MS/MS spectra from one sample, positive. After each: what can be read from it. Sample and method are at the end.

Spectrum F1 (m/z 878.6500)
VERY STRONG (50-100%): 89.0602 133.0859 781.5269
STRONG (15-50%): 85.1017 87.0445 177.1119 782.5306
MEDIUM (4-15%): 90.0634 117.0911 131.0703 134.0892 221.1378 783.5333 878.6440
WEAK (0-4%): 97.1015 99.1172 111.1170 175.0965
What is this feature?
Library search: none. No formula scored well. Fragments with one fitting formula: 133.0859 C6H13O3+, 131.0703 C6H11O3+, 117.0911 C6H13O2+, 89.0602 C4H9O2+, 87.0445 C4H7O2+, 85.1017 C6H13+. Commonly read as 133.0859 (polyethylene glycol unit), 89.0602 (polyethylene glycol unit), though other structures fit. Observed at 328 s.

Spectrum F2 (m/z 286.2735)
VERY STRONG (50-100%): 76.0763 [C3H10NO+]
STRONG (15-50%): 268.2631 [C17H34NO+] 286.2736 [C17H36NO2+ (precursor)]
MEDIUM (4-15%): 77.0796 95.0859 [C7H11+] 269.2426
WEAK (0-4%): 81.0704 83.0861 85.1016 97.1015 109.1014 211.2052 269.2679 270.2484
Annotation?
Tentatively N-(2-hydroxypropyl)tetradecanamide, CCCCCCCCCCCCCC(=O)NCC(C)O or a related isomer (C17H35NO2, [M+H]+). Likely class: Fatty Acyls. Estimated probability 0.63. Observed at 329 s.
Chance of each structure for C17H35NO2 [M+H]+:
  N-(2-hydroxypropyl)tetradecanamide, CCCCCCCCCCCCCC(=O)NCC(C)O (0.63)
  none of these (0.37)

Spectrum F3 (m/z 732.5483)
VERY STRONG (50-100%): 89.0602 [C4H9O2+] 133.0859 [C6H13O3+]
STRONG (15-50%): 85.1017 [C6H13+] 177.1120 [C8H17O4+]
MEDIUM (4-15%): 87.0446 [C4H7O2+] 90.0634 97.1016 [C7H13+] 117.0911 [C6H13O2+] 257.2470 [C16H33O2+]
WEAK (0-4%): 83.0860 111.1171 125.0961 131.0703 134.0892 221.1378 227.1272 301.2735 732.5500 [C36H78NO13+ (precursor)]
Annotation?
Tentatively CCCCCCCCCCCCOCCOCCOCCOCCOCCOCCOCCOCCOCCOCCOCCOCCO or a related isomer (C36H74O13, [M+NH4]+). Estimated probability 0.54. Observed at 329 s.
Chance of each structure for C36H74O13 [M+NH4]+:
  CCCCCCCCCCCCOCCOCCOCCOCCOCCOCCOCCOCCOCCOCCOCCOCCO (0.54)
  none of these (0.46)

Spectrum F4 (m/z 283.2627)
VERY STRONG (50-100%): 81.0704 [C6H9+] 83.0860 [C6H11+] 85.1016 [C6H13+] 95.0859 [C7H11+] 97.1015 [C7H13+] 107.0858 [C8H11+] 109.1014 [C8H13+] 121.1012 [C9H13+] 135.1167 [C10H15+] 149.1323 [C11H17+] 247.2416 [C18H31+]
STRONG (15-50%): 93.0703 [C7H9+] 97.0652 [C6H9O+] 111.1170 [C8H15+] 125.0961 139.1116 [C9H15O+] 163.1479 265.2521 [C18H33O+]
Annotation?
C18H35O2+; most likely C18H34O2 as [M+H]+. No structure assigned. Likely class: Fatty Acyls. Estimated probability 0.87. Observed at 329 s.

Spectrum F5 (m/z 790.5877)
VERY STRONG (50-100%): 89.0602 [C4H9O2+] 133.0859 [C6H13O3+]
STRONG (15-50%): 85.1017 [C6H13+] 177.1119 [C8H17O4+]
MEDIUM (4-15%): 87.0445 [C4H7O2+] 90.0634 117.0911 [C6H13O2+] 131.0703 [C6H11O3+] 134.0892 221.1381 [C10H21O5+] 693.4749 694.4781 790.5886 [C39H84NO14+ (precursor)]
WEAK (0-4%): 99.1172 111.1170 113.1326 183.2106 271.2629
Annotation?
C39H84NO14+; most likely C39H80O14 as [M+NH4]+. No structure assigned. Estimated probability 0.83. Observed at 330 s.
Chance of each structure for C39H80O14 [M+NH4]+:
  CCCCCCCCCCCCCOCCOCCOCCOCCOCCOCCOCCOCCOCCOCCOCCOCCOCCO (0.45)
  CC(C)CCCCCCCCCCOCCOCCOCCOCCOCCOCCOCCOCCOCCOCCOCCOCCOCCO (0.05)
  none of these (0.50)

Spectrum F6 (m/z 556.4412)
VERY STRONG (50-100%): 89.0602 [C4H9O2+] 133.0859 [C6H13O3+]
STRONG (15-50%): 85.1017 [C6H13+] 177.1119 [C8H17O4+]
MEDIUM (4-15%): 87.0445 [C4H7O2+] 90.0635 97.1015 [C7H13+] 117.0911 [C6H13O2+] 257.2470 [C16H33O2+] 301.2730 [C18H37O3+] 371.2268 [C16H35O9+] 539.4147 [C28H59O9+]
WEAK (0-4%): 99.1172 111.1170 134.0891 169.1950 221.1380 540.4180
Identity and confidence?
Tentatively Octaethylene glycol monododecyl ether, CCCCCCCCCCCCOCCOCCOCCOCCOCCOCCOCCOCCO or a related isomer (C28H58O9, [M+NH4]+). Estimated probability 0.58. Observed at 331 s.
Chance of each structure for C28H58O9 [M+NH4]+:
  Octaethylene glycol monododecyl ether, CCCCCCCCCCCCOCCOCCOCCOCCOCCOCCOCCOCCO (0.58)
  none of these (0.42)

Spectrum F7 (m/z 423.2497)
VERY STRONG (50-100%): 180.9893 [C4H6O6P+]
STRONG (15-50%): 89.0601 [C4H9O2+] 152.9945 [C3H6O5P+] 162.9789 [C4H4O5P+]
MEDIUM (4-15%): 133.0858 [C6H13O3+] 181.9927 198.9999 [C4H8O7P+] 237.0519 [C8H14O6P+] 407.3359
WEAK (0-4%): 85.1016 134.9838 177.1119 238.0551 239.1484 255.0626 293.1141 311.1249 367.1872
Annotation?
[M+H]+ of C20H39O7P; best candidate, uncertain: dibutyl 2-dibutoxyphosphorylbutanedioate, CCCCOC(=O)CC(C(=O)OCCCC)P(=O)(OCCCC)OCCCC. Estimated probability 0.54. Observed at 332 s.
Chance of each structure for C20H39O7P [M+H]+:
  dibutyl 2-dibutoxyphosphorylbutanedioate, CCCCOC(=O)CC(C(=O)OCCCC)P(=O)(OCCCC)OCCCC (0.54)
  none of these (0.46)

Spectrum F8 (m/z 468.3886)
VERY STRONG (50-100%): 89.0601
STRONG (15-50%): 85.1017 [C6H13+] 133.0859 177.1119 451.3625 [C24H51O7+]
MEDIUM (4-15%): 90.0634 180.9894 257.2470 [C16H33O2+] 283.1746 [C12H27O7+] 452.3664
WEAK (0-4%): 87.0445 97.1015 99.1171 111.1170 117.0911 134.0892 195.1225 301.2729
What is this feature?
C24H54NO7+; most likely C24H50O7 as [M+NH4]+. No structure assigned. Likely class: Organooxygen compounds. Estimated probability 0.80. Observed at 332 s.
Chance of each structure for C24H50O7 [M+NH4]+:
  Hexaethylene glycol monododecyl ether, CCCCCCCCCCCCOCCOCCOCCOCCOCCOCCO (0.38)
  CCCCCCCCCCC(C)OCCOCCOCCOCCOCCOCCO (in silico) (0.05)
  none of these (0.57)

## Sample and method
Listed for the study as a whole: Homo sapiens, environmental samples
MS platform: Orbitrap (Q-Exactive)
Study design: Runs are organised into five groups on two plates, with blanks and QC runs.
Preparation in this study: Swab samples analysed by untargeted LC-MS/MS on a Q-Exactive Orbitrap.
Material: swab
Repository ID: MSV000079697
